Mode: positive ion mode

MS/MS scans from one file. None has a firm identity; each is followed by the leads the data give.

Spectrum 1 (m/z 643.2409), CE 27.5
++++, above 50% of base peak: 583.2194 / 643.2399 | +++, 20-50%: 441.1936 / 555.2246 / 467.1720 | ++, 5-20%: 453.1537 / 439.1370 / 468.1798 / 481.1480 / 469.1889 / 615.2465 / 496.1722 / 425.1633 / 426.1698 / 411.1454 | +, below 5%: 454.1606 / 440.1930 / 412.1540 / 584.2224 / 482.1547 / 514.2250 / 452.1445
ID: Likely formula C34H34N4O9 ([M+H]+, ion C34H35N4O9+). Confidence 0.80.
Assigned peaks: 643.2399 C34H35N4O9+ (precursor) | 615.2465 C33H35N4O8+ loss of CO | 583.2194 C32H31N4O7+ loss of C2H4O2 | 555.2246 C31H31N4O6+ loss of C3H4O3 | 496.1722 C25H26N3O8+ loss of C9H9NO | 481.1480 C24H23N3O8+• | 469.1889 C27H25N4O4+ loss of C7H10O5 | 454.1606 C23H24N3O7+ loss of C11H11NO2 | 441.1936 C26H25N4O3+ | 439.1370 C22H21N3O7+• | 426.1698 C27H24NO4+

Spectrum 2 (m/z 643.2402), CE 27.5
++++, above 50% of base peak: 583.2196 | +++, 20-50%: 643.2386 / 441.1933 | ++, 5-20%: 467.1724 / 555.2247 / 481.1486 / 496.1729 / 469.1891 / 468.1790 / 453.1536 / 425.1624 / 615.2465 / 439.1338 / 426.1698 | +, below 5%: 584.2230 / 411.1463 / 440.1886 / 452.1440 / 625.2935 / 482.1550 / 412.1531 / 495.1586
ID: Tentative composition C34H35N4O9+. Confidence 0.81.
Assigned peaks: 643.2386 C34H35N4O9+ (precursor) | 615.2465 C33H35N4O8+ loss of CO | 583.2196 C32H31N4O7+ loss of C2H4O2 | 555.2247 C31H31N4O6+ loss of C3H4O3 | 496.1729 C25H26N3O8+ loss of C9H9NO | 439.1338 C31H19O3+ | 426.1698 C27H24NO4+ | 425.1624 C25H21N4O3+

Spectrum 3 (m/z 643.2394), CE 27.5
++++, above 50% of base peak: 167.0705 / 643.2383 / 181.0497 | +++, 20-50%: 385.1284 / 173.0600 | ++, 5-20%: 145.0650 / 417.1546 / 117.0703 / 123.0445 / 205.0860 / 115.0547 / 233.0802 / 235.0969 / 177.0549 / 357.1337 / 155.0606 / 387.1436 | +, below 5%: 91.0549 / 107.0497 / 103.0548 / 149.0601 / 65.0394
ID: Likely formula C33H38O13 ([M+H]+, ion C33H39O13+). Likely class: Furanoid lignans. Confidence 0.74.
Assigned peaks: 643.2383 C33H39O13+ (precursor) | 417.1546 C22H25O8+ | 387.1436 C21H23O7+ | 385.1284 C21H21O7+ | 357.1337 C20H21O6+ | 235.0969 C13H15O4+ | 205.0860 C12H13O3+ | 181.0497 C9H9O4+ | 177.0549 C10H9O3+ | 173.0600 C11H9O2+ | 167.0705 C9H11O3+ | 145.0650 C10H9O+ | 123.0445 C7H7O2+ | 117.0703 C9H9+ | 115.0547 C9H7+ | 107.0497 C7H7O+ | 91.0549 C7H7+

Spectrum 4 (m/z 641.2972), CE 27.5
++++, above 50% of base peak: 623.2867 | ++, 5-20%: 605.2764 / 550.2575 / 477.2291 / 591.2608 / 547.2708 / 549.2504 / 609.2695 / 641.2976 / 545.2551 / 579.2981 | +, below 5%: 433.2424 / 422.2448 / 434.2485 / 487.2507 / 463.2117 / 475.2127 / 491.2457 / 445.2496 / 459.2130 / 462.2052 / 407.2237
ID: Likely formula C36H40N4O7 ([M+H]+, ion C36H41N4O7+). Likely class: Tetrapyrroles and derivatives. Confidence 0.87.
Assigned peaks: 641.2976 C36H41N4O7+ (precursor) | 623.2867 C36H39N4O6+ loss of H2O | 609.2695 C35H37N4O6+ loss of CH4O | 605.2764 C36H37N4O5+ loss of 2 H2O | 591.2608 C35H35N4O5+ loss of CH6O2 | 579.2981 C35H39N4O4+ loss of CH2O3 | 550.2575 C30H36N3O7+ loss of C6H5N | 549.2504 C33H33N4O4+ loss of C3H8O3 | 434.2485 C31H32NO+ | 422.2448 C25H32N3O3+

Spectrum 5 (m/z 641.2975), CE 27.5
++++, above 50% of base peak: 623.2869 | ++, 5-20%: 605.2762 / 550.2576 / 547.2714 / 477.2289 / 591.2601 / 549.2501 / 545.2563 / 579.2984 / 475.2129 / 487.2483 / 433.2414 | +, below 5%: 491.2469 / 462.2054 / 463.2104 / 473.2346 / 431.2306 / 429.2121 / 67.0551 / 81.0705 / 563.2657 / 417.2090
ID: Likely formula C36H40N4O7 ([M+H]+, ion C36H41N4O7+). Likely class: Tetrapyrroles and derivatives. Confidence 0.86.
Assigned peaks: 623.2869 C36H39N4O6+ loss of H2O | 605.2762 C36H37N4O5+ loss of 2 H2O | 591.2601 C35H35N4O5+ loss of CH6O2 | 579.2984 C35H39N4O4+ loss of CH2O3 | 550.2576 C30H36N3O7+ loss of C6H5N | 549.2501 C33H33N4O4+ loss of C3H8O3

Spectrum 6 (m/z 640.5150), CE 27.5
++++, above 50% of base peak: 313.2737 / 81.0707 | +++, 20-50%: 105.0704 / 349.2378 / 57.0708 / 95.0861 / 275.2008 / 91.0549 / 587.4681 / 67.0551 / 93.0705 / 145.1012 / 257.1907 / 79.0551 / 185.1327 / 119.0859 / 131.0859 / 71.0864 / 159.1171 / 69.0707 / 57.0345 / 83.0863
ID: Tentative composition C37H70NO7+.
Assigned peaks: 587.4681 C37H63O5+ loss of 2 H2O + NH3 | 349.2378 C21H33O4+ | 313.2737 C19H37O3+ | 275.2008 C18H27O2+ | 257.1907 C18H25O+ | 185.1327 C14H17+ | 159.1171 C12H15+ | 145.1012 C11H13+ | 131.0859 C10H11+ | 119.0859 C9H11+ | 105.0704 C8H9+ | 95.0861 C7H11+ | 93.0705 C7H9+ | 91.0549 C7H7+ | 83.0863 C6H11+ | 81.0707 C6H9+ | 79.0551 C6H7+ | 71.0864 C5H11+ | 69.0707 C5H9+ | 67.0551 C5H7+ | 57.0708 C4H9+ | 57.0345 C3H5O+

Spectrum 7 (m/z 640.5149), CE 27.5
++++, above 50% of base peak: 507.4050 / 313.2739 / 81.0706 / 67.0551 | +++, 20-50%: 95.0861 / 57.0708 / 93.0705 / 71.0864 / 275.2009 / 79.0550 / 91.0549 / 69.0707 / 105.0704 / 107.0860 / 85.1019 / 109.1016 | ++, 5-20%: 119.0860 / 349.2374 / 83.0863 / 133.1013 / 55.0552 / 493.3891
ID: Likely formula C37H66O7 ([M+NH4]+, ion C37H70NO7+). Confidence 0.75.
Assigned peaks: 507.4050 C31H55O5+ loss of C6H15NO2 | 493.3891 C30H53O5+ loss of C7H17NO2 | 349.2374 C21H33O4+ | 313.2739 C19H37O3+ | 275.2009 C18H27O2+ | 133.1013 C10H13+ | 119.0860 C9H11+ | 109.1016 C8H13+ | 107.0860 C8H11+ | 105.0704 C8H9+ | 95.0861 C7H11+ | 93.0705 C7H9+ | 91.0549 C7H7+ | 85.1019 C6H13+ | 83.0863 C6H11+ | 81.0706 C6H9+ | 79.0550 C6H7+ | 71.0864 C5H11+ | 69.0707 C5H9+ | 67.0551 C5H7+ | 57.0708 C4H9+ | 55.0552 C4H7+

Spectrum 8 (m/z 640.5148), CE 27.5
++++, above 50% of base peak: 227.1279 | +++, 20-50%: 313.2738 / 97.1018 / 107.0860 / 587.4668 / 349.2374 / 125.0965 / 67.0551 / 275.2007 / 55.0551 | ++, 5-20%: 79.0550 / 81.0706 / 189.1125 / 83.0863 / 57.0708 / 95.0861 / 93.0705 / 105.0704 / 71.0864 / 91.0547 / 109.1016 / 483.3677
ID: Tentative composition C37H70NO7+.
Assigned peaks: 587.4668 C37H63O5+ loss of 2 H2O + NH3 | 483.3677 C28H51O6+ loss of C9H19NO | 349.2374 C21H33O4+ | 313.2738 C19H37O3+ | 275.2007 C18H27O2+ | 227.1279 C12H19O4+ | 189.1125 C9H17O4+ | 125.0965 C8H13O+ | 109.1016 C8H13+ | 107.0860 C8H11+ | 105.0704 C8H9+ | 97.1018 C7H13+ | 95.0861 C7H11+ | 93.0705 C7H9+ | 91.0547 C7H7+ | 83.0863 C6H11+ | 81.0706 C6H9+ | 79.0550 C6H7+ | 71.0864 C5H11+ | 67.0551 C5H7+ | 57.0708 C4H9+ | 55.0551 C4H7+

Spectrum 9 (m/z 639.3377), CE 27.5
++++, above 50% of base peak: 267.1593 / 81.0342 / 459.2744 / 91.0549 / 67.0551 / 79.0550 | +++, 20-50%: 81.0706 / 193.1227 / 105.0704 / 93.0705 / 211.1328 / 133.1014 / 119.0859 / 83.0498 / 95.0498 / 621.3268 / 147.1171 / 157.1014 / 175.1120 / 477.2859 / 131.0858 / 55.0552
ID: Tentative composition C33H51O12+. Confidence 0.81.
Assigned peaks: 621.3268 C33H49O11+ loss of H2O | 477.2859 C27H41O7+ loss of C6H10O5 | 459.2744 C27H39O6+ loss of C6H12O6 | 267.1593 C15H23O4+ | 211.1328 C12H19O3+ | 193.1227 C12H17O2+ | 175.1120 C12H15O+ | 157.1014 C12H13+ | 147.1171 C11H15+ | 133.1014 C10H13+ | 131.0858 C10H11+ | 119.0859 C9H11+ | 105.0704 C8H9+ | 95.0498 C6H7O+ | 93.0705 C7H9+ | 91.0549 C7H7+ | 83.0498 C5H7O+ | 81.0706 C6H9+ | 81.0342 C5H5O+ | 79.0550 C6H7+ | 67.0551 C5H7+ | 55.0552 C4H7+

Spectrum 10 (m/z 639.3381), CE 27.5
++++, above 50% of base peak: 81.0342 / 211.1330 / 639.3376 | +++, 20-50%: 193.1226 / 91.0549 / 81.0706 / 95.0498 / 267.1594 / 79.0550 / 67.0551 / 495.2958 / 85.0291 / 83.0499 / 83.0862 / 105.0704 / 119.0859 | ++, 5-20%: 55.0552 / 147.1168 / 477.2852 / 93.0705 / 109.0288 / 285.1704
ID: Tentative composition C33H51O12+. Confidence 0.81.
Assigned peaks: 639.3376 C33H51O12+ (precursor) | 495.2958 C27H43O8+ loss of C6H8O4 | 477.2852 C27H41O7+ loss of C6H10O5 | 285.1704 C15H25O5+ | 267.1594 C15H23O4+ | 211.1330 C12H19O3+ | 193.1226 C12H17O2+ | 147.1168 C11H15+ | 119.0859 C9H11+ | 109.0288 C6H5O2+ | 105.0704 C8H9+ | 95.0498 C6H7O+ | 93.0705 C7H9+ | 91.0549 C7H7+ | 85.0291 C4H5O2+ | 83.0862 C6H11+ | 83.0499 C5H7O+ | 81.0706 C6H9+ | 81.0342 C5H5O+ | 79.0550 C6H7+ | 67.0551 C5H7+ | 55.0552 C4H7+

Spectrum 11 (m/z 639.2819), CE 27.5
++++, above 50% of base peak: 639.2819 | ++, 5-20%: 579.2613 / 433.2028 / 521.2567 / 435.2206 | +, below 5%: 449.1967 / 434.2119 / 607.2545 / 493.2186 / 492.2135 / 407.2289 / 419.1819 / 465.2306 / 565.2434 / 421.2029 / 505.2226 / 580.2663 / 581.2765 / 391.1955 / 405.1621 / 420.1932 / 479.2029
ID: Tentative composition C36H39N4O7+. Confidence 0.63.
Assigned peaks: 639.2819 C36H39N4O7+ (precursor) | 607.2545 C35H35N4O6+ loss of CH4O | 581.2765 C34H37N4O5+ loss of C2H2O2 | 579.2613 C34H35N4O5+ loss of C2H4O2 | 565.2434 C33H33N4O5+ loss of C3H6O2 | 521.2567 C32H33N4O3+ loss of C4H6O4 | 492.2135 C27H30N3O6+ loss of C9H9NO | 435.2206 C30H29NO2+• | 434.2119 C30H28NO2+ | 420.1932 C24H26N3O4+ | 419.1819 C21H27N2O7+ | 407.2289 C20H31N4O5+ | 405.1621 C27H21N2O2+
Ranked candidates for C36H38N4O7 [M+H]+: CCC1=C(C)C2=NC1=CC1=NC3=C(C4=NC(=CC5=NC(=C2)C(C)=C5C)C(C)C4CCC(=O)OC)C(OC)(C(=O)OC)OC(=O)C3=C1C (in silico): 6% | C=CC1=C(C)C2=CC3=NC(=C(C)C3=CO)C=C3NC(=C(CC(=O)OC)C4=NC(=CC1=N2)C(C)=C4C(=O)OC)C(CCC(=O)OC)C3C: 4% | not listed: 90%

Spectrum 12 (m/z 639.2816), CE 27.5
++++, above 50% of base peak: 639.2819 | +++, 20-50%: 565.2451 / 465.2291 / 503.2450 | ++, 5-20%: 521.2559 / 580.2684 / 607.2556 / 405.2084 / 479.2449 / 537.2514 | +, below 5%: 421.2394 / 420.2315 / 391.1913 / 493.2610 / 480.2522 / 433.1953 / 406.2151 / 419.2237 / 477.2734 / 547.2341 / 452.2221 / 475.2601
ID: Tentative composition C36H39N4O7+. Confidence 0.61.
Assigned peaks: 639.2819 C36H39N4O7+ (precursor) | 607.2556 C35H35N4O6+ loss of CH4O | 565.2451 C33H33N4O5+ loss of C3H6O2 | 547.2341 C33H31N4O4+ loss of C3H8O3 | 537.2514 C32H33N4O4+ loss of C4H6O3 | 475.2601 C29H35N2O4+ loss of C7H4N2O3 | 452.2221 C30H30NO3+ loss of C6H9N3O4 | 433.1953 C34H25+

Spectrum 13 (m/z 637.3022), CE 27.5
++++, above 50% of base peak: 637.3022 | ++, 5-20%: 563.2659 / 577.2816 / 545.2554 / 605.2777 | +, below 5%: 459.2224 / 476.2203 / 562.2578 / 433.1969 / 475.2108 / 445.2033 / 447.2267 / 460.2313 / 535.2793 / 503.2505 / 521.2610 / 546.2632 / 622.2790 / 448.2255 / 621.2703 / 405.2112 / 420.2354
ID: Likely formula C37H40N4O6 ([M+H]+, ion C37H41N4O6+). Likely class: Tetrapyrroles and derivatives. Confidence 0.82.
Assigned peaks: 637.3022 C37H41N4O6+ (precursor) | 622.2790 C36H38N4O6+• | 621.2703 C36H37N4O6+ loss of CH4 | 605.2777 C36H37N4O5+ loss of CH4O | 577.2816 C35H37N4O4+ loss of C2H4O2 | 563.2659 C34H35N4O4+ loss of C3H6O2 | 545.2554 C34H33N4O3+ loss of C3H8O3 | 460.2313 C23H32N4O6+• | 433.1969 C34H25+

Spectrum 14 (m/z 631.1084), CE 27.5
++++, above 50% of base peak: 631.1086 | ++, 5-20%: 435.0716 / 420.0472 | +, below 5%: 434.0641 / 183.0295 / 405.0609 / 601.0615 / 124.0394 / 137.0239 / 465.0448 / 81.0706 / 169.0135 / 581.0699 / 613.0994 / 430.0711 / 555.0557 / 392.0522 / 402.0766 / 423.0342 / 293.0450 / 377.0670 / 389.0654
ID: Tentative formulas, best first: C24H27N2O16S+ (100% of fragment height). If right, neutral C24H26N2O16S, [M+H]+. Assuming C24H27N2O16S+: fragment formulas: 613.0994 C24H25N2O15S+, 601.0615 C22H21N2O16S+, 581.0699 C23H21N2O14S+, 555.0557 C21H19N2O14S+, 183.0295 C8H7O5+, 169.0135 C7H5O5+, 137.0239 C7H5O3+, 124.0394 C6H6NO2+, 81.0706 C6H9+. Precursor loses H2O to 613.0994.

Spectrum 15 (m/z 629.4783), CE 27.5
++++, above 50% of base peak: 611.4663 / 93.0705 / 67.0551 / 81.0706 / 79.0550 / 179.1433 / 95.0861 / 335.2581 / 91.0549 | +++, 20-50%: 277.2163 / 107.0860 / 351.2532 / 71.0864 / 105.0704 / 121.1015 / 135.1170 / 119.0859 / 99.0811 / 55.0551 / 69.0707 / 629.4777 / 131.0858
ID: Tentative composition C39H65O6+.
Assigned peaks: 629.4777 C39H65O6+ (precursor) | 611.4663 C39H63O5+ loss of H2O | 351.2532 C21H35O4+ | 335.2581 C21H35O3+ | 277.2163 C18H29O2+ | 179.1433 C12H19O+ | 135.1170 C10H15+ | 131.0858 C10H11+ | 121.1015 C9H13+ | 119.0859 C9H11+ | 107.0860 C8H11+ | 105.0704 C8H9+ | 99.0811 C6H11O+ | 95.0861 C7H11+ | 93.0705 C7H9+ | 91.0549 C7H7+ | 81.0706 C6H9+ | 79.0550 C6H7+ | 71.0864 C5H11+ | 69.0707 C5H9+ | 67.0551 C5H7+ | 55.0551 C4H7+

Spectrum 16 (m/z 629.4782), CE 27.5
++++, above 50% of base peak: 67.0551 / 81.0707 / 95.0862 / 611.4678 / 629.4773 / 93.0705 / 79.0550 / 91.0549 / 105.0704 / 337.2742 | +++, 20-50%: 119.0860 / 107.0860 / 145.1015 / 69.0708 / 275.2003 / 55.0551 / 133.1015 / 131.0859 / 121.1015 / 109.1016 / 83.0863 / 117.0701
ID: Precursor loses H2O to 611.4678. Fragments with one fitting formula: 145.1015 C11H13+, 133.1015 C10H13+, 131.0859 C10H11+, 121.1015 C9H13+, 119.0860 C9H11+, 117.0701 C9H9+, 109.1016 C8H13+, 107.0860 C8H11+, 105.0704 C8H9+, 95.0862 C7H11+, 93.0705 C7H9+, 91.0549 C7H7+, 83.0863 C6H11+, 81.0707 C6H9+. Possible markers: 91.0549 (benzyl or tropylium).

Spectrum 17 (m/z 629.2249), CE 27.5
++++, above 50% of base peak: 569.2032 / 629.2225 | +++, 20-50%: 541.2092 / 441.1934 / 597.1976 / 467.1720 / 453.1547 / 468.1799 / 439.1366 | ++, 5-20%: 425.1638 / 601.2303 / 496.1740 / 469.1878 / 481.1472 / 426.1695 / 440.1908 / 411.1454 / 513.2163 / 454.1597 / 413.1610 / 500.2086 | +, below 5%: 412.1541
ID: Tentative composition C33H33N4O9+. Confidence 0.59.
Assigned peaks: 629.2225 C33H33N4O9+ (precursor) | 601.2303 C32H33N4O8+ loss of CO | 597.1976 C32H29N4O8+ loss of CH4O | 569.2032 C31H29N4O7+ loss of C2H4O2 | 541.2092 C30H29N4O6+ loss of C3H4O3 | 500.2086 C30H30NO6+ loss of C3H3N3O3 | 481.1472 C24H23N3O8+• | 467.1720 C27H23N4O4+ loss of C6H10O5 | 453.1547 C25H25O8+ loss of C8H8N4O | 439.1366 C22H21N3O7+• | 425.1638 C27H23NO4+• | 412.1541 C26H22NO4+

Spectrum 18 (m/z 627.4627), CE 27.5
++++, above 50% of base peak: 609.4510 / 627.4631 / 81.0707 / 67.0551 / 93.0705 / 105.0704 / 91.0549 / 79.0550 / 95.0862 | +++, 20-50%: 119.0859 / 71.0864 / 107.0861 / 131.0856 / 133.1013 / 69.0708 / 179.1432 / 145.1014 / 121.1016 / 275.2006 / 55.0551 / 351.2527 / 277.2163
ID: Tentative composition C39H63O6+.
Assigned peaks: 627.4631 C39H63O6+ (precursor) | 609.4510 C39H61O5+ loss of H2O | 351.2527 C21H35O4+ | 277.2163 C18H29O2+ | 275.2006 C18H27O2+ | 179.1432 C12H19O+ | 145.1014 C11H13+ | 133.1013 C10H13+ | 131.0856 C10H11+ | 121.1016 C9H13+ | 119.0859 C9H11+ | 107.0861 C8H11+ | 105.0704 C8H9+ | 95.0862 C7H11+ | 93.0705 C7H9+ | 91.0549 C7H7+ | 81.0707 C6H9+ | 79.0550 C6H7+ | 71.0864 C5H11+ | 69.0708 C5H9+ | 67.0551 C5H7+ | 55.0551 C4H7+

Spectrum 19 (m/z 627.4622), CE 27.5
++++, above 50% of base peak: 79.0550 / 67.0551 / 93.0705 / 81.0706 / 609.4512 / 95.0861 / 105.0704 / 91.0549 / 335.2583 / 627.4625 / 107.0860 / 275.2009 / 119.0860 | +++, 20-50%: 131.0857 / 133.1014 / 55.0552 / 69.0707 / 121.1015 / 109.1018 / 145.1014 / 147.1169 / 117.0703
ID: Tentative composition C39H63O6+.
Assigned peaks: 627.4625 C39H63O6+ (precursor) | 609.4512 C39H61O5+ loss of H2O | 335.2583 C21H35O3+ | 275.2009 C18H27O2+ | 147.1169 C11H15+ | 145.1014 C11H13+ | 133.1014 C10H13+ | 131.0857 C10H11+ | 121.1015 C9H13+ | 119.0860 C9H11+ | 117.0703 C9H9+ | 109.1018 C8H13+ | 107.0860 C8H11+ | 105.0704 C8H9+ | 95.0861 C7H11+ | 93.0705 C7H9+ | 91.0549 C7H7+ | 81.0706 C6H9+ | 79.0550 C6H7+ | 69.0707 C5H9+ | 67.0551 C5H7+ | 55.0552 C4H7+

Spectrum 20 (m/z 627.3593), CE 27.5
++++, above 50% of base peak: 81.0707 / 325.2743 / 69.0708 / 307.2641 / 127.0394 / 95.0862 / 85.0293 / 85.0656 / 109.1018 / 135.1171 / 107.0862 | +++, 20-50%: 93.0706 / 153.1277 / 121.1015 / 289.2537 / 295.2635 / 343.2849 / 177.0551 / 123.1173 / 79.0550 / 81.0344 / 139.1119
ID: Fragments with one fitting formula: 153.1277 C10H17O+, 139.1119 C9H15O+, 135.1171 C10H15+, 127.0394 C6H7O3+, 123.1173 C9H15+, 121.1015 C9H13+, 109.1018 C8H13+, 107.0862 C8H11+, 95.0862 C7H11+, 93.0706 C7H9+.

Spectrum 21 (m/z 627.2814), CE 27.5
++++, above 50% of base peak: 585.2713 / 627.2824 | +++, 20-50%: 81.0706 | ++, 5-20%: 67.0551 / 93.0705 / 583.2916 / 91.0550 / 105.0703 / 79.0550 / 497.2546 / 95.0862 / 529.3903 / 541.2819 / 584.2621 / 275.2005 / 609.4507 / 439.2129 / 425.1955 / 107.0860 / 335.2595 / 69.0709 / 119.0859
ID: Tentative formulas, best first: C34H43O11+ (82% of fragment height). Precursor loses C2H2O to 585.2713, CO2 to 583.2916, C3H2O3 to 541.2819. Fragments with one fitting formula: 119.0859 C9H11+, 107.0860 C8H11+, 105.0703 C8H9+, 95.0862 C7H11+, 93.0705 C7H9+, 91.0550 C7H7+, 81.0706 C6H9+, 79.0550 C6H7+. Possible markers: 91.0550 (benzyl or tropylium).

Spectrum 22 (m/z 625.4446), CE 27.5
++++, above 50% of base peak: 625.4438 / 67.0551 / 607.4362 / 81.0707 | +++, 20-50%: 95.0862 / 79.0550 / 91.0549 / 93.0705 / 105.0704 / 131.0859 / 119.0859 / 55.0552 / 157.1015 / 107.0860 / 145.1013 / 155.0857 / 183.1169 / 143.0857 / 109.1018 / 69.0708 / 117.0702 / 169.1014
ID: Tentative composition C39H61O6+. Confidence 0.81.
Assigned peaks: 625.4438 C39H61O6+ (precursor) | 607.4362 C39H59O5+ loss of H2O | 183.1169 C14H15+ | 169.1014 C13H13+ | 157.1015 C12H13+ | 155.0857 C12H11+ | 145.1013 C11H13+ | 143.0857 C11H11+ | 131.0859 C10H11+ | 119.0859 C9H11+ | 117.0702 C9H9+ | 109.1018 C8H13+ | 107.0860 C8H11+ | 105.0704 C8H9+ | 95.0862 C7H11+ | 93.0705 C7H9+ | 91.0549 C7H7+ | 81.0707 C6H9+ | 79.0550 C6H7+ | 69.0708 C5H9+ | 67.0551 C5H7+ | 55.0552 C4H7+
